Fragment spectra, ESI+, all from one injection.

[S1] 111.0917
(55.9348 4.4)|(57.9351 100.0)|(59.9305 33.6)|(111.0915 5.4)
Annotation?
Ion formula probably C6H11N2+. Much of the strong signal is not assigned to this ion. RT = 14.1 min

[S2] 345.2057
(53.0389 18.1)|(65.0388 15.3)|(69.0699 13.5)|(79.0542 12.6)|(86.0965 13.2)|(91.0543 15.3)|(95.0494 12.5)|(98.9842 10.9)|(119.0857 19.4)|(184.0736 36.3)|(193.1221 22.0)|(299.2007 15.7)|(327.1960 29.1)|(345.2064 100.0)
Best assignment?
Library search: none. No confident formula. Neutral losses: H2O to 327.1960, CH2O2 to 299.2007. By mass alone: 119.0857 C9H11+, 95.0494 C6H7O+, 91.0543 C7H7+, 86.0965 C5H12N+, 79.0542 C6H7+, 69.0699 C5H9+, 65.0388 C5H5+, 53.0389 C4H5+. RT = 12.6 min

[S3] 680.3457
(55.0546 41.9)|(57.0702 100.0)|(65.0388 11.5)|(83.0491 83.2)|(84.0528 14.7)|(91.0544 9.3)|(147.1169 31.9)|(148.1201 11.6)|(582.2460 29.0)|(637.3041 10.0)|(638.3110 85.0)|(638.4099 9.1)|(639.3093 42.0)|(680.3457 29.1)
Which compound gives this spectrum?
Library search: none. No confident formula. By mass alone: 147.1169 C11H15+, 91.0544 C7H7+, 83.0491 C5H7O+, 65.0388 C5H5+, 57.0702 C4H9+, 55.0546 C4H7+. RT = 14.9 min

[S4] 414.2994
(53.0390 12.2) (C4H5+)|(55.0546 25.9) (C4H7+)|(67.0544 17.9) (C5H7+)|(76.0394 54.2) (C2H6NO2+)|(79.0542 27.5) (C6H7+)|(81.0701 17.3) (C6H9+)|(91.0542 40.2) (C7H7+)|(93.0699 11.6) (C7H9+)|(95.0492 13.6) (C6H7O+)|(105.0701 20.4) (C8H9+)|(142.9386 100.0)|(161.1327 11.4) (C12H17+)|(201.1638 11.3) (C15H21+)|(414.3005 75.2) (C26H40NO3+ precursor)
What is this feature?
The ion is C26H40NO3+. Class: Steroids and steroid derivatives. RT = 8.7 min

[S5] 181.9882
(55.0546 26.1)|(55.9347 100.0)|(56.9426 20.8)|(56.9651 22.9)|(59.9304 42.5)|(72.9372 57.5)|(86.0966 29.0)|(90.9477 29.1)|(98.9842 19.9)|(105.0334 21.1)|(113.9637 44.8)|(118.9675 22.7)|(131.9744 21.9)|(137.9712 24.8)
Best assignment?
Reads as inorganic or metal-containing ion. RT = 11.5 min

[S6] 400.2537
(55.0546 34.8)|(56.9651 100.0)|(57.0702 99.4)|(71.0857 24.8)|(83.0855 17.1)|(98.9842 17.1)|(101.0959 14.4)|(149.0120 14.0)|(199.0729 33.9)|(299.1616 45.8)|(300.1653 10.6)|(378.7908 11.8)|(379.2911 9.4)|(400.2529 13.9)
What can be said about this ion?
Ion formula probably C18H40O7P+. The selected precursor is its M+1 isotope peak. RT = 12.9 min

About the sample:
Sample origin: Homo sapiens
Acquired on: Q Exactive
Study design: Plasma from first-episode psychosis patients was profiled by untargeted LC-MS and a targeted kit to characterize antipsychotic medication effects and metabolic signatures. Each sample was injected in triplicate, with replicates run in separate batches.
Material: plasma
Clinical group: first episode psychosis
Title: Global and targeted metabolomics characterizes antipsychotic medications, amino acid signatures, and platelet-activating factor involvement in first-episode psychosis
